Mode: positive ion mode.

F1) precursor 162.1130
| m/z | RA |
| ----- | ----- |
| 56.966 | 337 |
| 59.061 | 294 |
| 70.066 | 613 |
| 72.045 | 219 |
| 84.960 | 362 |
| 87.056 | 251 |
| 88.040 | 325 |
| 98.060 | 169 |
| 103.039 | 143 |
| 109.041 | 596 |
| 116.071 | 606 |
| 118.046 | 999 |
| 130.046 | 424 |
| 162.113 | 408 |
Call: Mass differences fit C2H6O to 116.071, C3H9N to 103.039. Composition C7H16NO3+; not identified further. tR 46 s.

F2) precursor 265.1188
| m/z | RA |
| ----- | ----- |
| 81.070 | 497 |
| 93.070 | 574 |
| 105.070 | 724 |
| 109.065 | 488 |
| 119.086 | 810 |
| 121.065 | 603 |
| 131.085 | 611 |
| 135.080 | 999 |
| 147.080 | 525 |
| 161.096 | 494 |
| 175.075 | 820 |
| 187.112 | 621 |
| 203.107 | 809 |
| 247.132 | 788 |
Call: Composition C13H17N2O4+; not identified further. A better scan would help confirm this. tR 46 s.

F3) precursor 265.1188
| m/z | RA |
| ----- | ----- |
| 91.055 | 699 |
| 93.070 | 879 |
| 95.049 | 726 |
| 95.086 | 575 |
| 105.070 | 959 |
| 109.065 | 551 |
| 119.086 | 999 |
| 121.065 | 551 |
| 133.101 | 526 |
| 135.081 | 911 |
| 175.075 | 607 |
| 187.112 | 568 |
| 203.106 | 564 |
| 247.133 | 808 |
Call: Composition C13H17N2O4+; not identified further. A better scan would help confirm this. tR 47 s.

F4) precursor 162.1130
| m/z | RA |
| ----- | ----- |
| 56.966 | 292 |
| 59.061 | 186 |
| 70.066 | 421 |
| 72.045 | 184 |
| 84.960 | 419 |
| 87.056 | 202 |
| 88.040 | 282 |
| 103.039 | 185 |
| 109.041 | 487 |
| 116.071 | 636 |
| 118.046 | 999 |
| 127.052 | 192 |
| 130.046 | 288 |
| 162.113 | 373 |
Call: Mass differences fit C2H6O to 116.071, C3H9N to 103.039. Composition C7H16NO3+; not identified further. tR 47 s.

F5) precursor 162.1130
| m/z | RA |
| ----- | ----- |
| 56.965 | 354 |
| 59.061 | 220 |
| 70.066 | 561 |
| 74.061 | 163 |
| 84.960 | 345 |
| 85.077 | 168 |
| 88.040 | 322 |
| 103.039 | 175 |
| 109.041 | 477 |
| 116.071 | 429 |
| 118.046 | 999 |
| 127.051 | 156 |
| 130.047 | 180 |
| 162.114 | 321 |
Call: Mass differences fit C2H6O to 116.071, C3H9N to 103.039. Composition C7H16NO3+; not identified further. tR 48 s.

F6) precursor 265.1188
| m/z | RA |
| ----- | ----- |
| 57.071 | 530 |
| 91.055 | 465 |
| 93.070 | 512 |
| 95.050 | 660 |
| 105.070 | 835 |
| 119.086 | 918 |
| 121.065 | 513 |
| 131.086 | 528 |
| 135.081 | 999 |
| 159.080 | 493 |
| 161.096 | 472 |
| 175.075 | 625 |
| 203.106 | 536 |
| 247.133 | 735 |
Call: Composition C13H17N2O4+; not identified further. A better scan would help confirm this. tR 49 s.

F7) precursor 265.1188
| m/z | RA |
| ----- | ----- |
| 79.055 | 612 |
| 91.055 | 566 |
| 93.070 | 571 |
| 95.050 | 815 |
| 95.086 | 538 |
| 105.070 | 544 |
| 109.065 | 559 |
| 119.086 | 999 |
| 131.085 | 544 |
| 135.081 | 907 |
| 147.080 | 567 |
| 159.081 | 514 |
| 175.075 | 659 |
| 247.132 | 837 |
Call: Composition C13H17N2O4+; not identified further. A better scan would help confirm this. tR 49 s.

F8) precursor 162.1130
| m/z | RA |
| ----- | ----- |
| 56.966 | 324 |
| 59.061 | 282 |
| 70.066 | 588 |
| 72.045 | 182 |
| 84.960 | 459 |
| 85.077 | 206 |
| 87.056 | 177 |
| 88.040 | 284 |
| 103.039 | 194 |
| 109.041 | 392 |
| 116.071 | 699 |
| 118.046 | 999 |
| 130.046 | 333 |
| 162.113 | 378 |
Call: Mass differences fit C2H6O to 116.071, C3H9N to 103.039. Composition C7H16NO3+; not identified further. tR 50 s.

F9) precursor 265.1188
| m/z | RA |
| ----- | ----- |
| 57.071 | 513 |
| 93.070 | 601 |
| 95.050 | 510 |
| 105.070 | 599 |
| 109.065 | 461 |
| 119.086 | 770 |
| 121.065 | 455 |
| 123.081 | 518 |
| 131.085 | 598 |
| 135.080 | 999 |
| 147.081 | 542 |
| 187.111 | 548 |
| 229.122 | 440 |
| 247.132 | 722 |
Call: Composition C13H17N2O4+; not identified further. A better scan would help confirm this. tR 50 s.

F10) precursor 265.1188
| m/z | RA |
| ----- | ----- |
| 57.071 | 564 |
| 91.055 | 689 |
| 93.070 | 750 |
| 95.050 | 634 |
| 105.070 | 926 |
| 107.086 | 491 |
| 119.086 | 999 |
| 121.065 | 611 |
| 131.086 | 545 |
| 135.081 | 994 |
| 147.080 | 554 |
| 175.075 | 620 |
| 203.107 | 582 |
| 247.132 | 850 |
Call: Ion formula probably C13H17N2O4+. A better scan would help confirm this. tR 51 s.

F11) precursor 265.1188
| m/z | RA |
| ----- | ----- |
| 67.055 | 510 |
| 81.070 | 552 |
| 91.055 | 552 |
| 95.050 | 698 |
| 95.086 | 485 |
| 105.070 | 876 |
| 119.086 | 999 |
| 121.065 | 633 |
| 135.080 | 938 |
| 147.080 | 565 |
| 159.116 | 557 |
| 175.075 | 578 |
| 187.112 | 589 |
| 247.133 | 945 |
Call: Ion formula probably C13H17N2O4+. A better scan would help confirm this. tR 51 s.

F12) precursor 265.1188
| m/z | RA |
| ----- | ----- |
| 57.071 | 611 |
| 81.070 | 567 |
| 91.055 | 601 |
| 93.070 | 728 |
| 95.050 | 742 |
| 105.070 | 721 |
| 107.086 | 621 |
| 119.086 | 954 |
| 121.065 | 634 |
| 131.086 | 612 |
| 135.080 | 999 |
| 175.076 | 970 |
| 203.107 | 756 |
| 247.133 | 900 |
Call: Composition C13H17N2O4+; not identified further. A better scan would help confirm this. tR 52 s.

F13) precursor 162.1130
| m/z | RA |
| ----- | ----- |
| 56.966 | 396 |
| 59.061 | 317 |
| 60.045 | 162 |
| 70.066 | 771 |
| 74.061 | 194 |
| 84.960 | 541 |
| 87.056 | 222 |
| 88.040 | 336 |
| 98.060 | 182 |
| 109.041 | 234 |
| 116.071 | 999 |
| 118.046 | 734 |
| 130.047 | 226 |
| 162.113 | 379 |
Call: Mass differences fit C2H6O to 116.071. Composition C7H16NO3+; not identified further. tR 52 s.

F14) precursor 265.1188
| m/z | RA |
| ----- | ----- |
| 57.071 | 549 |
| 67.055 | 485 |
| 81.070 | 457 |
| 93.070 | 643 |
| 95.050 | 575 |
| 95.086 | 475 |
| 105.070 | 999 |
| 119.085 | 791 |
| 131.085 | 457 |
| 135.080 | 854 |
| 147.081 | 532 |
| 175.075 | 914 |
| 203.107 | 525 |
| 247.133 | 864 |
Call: Composition C13H17N2O4+; not identified further. A better scan would help confirm this. tR 54 s.

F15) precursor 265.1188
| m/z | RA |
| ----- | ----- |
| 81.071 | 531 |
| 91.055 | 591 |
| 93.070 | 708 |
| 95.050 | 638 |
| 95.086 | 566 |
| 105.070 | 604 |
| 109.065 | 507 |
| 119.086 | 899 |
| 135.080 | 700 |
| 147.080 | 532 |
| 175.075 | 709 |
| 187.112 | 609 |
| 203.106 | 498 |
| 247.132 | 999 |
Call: Ion formula probably C13H17N2O4+. A better scan would help confirm this. tR 55 s.

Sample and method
Source given for the study: chemicals
Acquired on: Q Exactive Plus
Preparation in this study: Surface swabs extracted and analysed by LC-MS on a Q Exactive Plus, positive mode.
This injection: setting: microwave door; method: positive mode, Q Exactive Plus; material: surface swab
Data set: 06242021-swab-project- -run-by
Keywords: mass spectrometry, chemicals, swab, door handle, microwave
